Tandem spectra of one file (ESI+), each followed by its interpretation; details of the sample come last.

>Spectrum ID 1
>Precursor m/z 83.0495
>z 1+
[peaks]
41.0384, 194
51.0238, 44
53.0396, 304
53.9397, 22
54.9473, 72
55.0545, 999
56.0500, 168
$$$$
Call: C5H7O+; most likely C5H6O as [M+H]+. No structure assigned.
Fragment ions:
55.0545: C4H7+
53.0396: C4H5+
51.0238: C4H3+
41.0384: C3H5+

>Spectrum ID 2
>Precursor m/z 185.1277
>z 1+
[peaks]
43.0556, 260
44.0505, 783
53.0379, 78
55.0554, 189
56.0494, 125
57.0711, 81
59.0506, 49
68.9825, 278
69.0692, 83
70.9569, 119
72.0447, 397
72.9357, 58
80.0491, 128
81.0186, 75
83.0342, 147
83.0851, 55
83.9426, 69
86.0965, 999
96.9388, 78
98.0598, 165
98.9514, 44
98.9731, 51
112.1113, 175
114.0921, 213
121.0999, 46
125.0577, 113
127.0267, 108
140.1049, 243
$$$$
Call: C9H17N2O2+; most likely C9H16N2O2 as [M+H]+. No structure assigned.
Possible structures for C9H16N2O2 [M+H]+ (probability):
3-methyl-6-(2-methylpropyl)piperazine-2,5-dione, CC(C)CC1NC(=O)C(C)NC1=O (44%)
none of these (56%)
Fragment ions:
114.0921: C6H12NO+
112.1113: C7H14N+
98.0598: C5H8NO+
86.0965: C5H12N+
83.0851: C6H11+
80.0491: C5H6N+
72.0447: C3H6NO+
69.0692: C5H9+
56.0494: C3H6N+
55.0554: C4H7+
53.0379: C4H5+
44.0505: C2H6N+

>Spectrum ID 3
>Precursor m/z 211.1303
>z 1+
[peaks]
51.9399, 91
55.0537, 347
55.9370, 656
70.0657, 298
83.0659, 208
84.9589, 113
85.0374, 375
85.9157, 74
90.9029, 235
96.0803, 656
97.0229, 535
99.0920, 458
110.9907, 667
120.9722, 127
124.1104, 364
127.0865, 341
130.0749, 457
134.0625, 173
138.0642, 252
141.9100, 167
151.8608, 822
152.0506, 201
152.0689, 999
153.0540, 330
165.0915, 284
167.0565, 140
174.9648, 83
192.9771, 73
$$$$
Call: Fragments with one fitting formula: 55.0537 C4H7+.

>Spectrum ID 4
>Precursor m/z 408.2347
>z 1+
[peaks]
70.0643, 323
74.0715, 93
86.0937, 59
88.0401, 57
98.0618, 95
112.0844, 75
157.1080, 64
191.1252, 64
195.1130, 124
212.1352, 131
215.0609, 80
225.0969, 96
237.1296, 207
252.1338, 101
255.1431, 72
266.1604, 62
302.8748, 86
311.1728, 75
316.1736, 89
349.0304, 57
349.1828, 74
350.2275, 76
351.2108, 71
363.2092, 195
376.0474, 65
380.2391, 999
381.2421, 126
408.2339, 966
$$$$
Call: Tentative composition C18H30N7O4+.
Possible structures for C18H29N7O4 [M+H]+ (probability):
N=C(N)NCCCC1NC(=O)C2CCCN2C(=O)CNC(=O)C2CCCN2C1=O (in silico) (6%)
N=C(N)NCCCC1NC(=O)C2CCCN2C(=O)C2CCCN2C(=O)CNC1=O (in silico) (5%)
N=C(N)NCCCC1NC(=O)CNC(=O)C2CCCN2C(=O)C2CCCN2C1=O (in silico) (3%)
none of these (86%)
Fragment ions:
408.2339: C18H30N7O4+ precursor
380.2391: C17H30N7O3+
351.2108: C16H27N6O3+
350.2275: C16H28N7O2+
316.1736: C11H22N7O4+
266.1604: C12H20N5O2+
252.1338: C12H18N3O3+
237.1296: C6H17N6O4+
225.0969: C9H13N4O3+
212.1352: C5H18N5O4+
195.1130: C10H15N2O2+
157.1080: C6H13N4O+
88.0401: C3H6NO2+
70.0643: C4H8N+

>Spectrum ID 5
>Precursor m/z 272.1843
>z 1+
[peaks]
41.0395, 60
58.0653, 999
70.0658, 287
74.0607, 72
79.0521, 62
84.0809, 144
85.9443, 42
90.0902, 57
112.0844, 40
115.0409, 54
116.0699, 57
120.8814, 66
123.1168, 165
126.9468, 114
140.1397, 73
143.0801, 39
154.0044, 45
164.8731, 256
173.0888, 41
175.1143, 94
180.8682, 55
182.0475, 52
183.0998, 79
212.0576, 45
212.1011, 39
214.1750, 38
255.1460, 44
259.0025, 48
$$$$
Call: Tentative composition C14H26NO4+.
Possible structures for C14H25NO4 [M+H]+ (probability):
CC1(C)CC(OC(=O)CCCC(=O)O)CC(C)(C)N1 (10%)
COC(=O)CCC(=O)OC1CC(C)(C)NC(C)(C)C1 (5%)
none of these (85%)
Fragment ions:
183.0998: C10H15O3+
123.1168: C9H15+
116.0699: C5H10NO2+
90.0902: C4H12NO+
84.0809: C5H10N+
74.0607: C3H8NO+
70.0658: C4H8N+
58.0653: C3H8N+
41.0395: C3H5+

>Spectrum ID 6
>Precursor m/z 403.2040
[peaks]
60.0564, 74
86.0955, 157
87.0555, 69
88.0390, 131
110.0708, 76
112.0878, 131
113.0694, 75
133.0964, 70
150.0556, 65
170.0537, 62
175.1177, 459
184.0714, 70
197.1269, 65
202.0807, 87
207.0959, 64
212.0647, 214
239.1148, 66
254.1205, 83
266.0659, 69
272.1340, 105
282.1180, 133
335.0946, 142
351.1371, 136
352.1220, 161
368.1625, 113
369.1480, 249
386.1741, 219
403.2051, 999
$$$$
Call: Tentative composition C14H27N8O6+.
Possible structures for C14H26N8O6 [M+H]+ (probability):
Asn-Asn-Arg, NC(=O)CC(N)C(=O)NC(CC(N)=O)C(=O)NC(CCCN=C(N)N)C(=O)O (21%)
Asn-Arg-Asn, NC(=O)CC(N)C(=O)NC(CCCN=C(N)N)C(=O)NC(CC(N)=O)C(=O)O (5%)
none of these (74%)
Fragment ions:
403.2051: C14H27N8O6+ precursor
282.1180: C11H16N5O4+
272.1340: C10H18N5O4+
202.0807: C7H12N3O4+
184.0714: C7H10N3O3+
175.1177: C6H15N4O2+
150.0556: C8H8NO2+
133.0964: C5H13N2O2+
110.0708: C5H8N3+
88.0390: C3H6NO2+
87.0555: C3H7N2O+
86.0955: C5H12N+

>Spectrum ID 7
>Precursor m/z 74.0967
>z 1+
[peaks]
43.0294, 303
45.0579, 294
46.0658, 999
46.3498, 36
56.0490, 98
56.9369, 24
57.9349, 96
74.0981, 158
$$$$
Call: The ion is C4H12N+.
Fragment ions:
46.0658: C2H8N+

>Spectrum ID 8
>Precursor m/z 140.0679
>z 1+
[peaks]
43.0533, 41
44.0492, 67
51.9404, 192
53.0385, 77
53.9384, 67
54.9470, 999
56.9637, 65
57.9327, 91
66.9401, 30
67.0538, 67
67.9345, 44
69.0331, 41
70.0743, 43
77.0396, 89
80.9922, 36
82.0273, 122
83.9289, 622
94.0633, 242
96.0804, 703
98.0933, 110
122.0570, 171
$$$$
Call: Mass differences fit H2O to 122.0570, CH2O2 to 94.0633. Fragments with one fitting formula: 44.0492 C2H6N+.

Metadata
Sample origin: Homo sapiens
MS platform: 6545 Q-TOF LC/MS
Dataset: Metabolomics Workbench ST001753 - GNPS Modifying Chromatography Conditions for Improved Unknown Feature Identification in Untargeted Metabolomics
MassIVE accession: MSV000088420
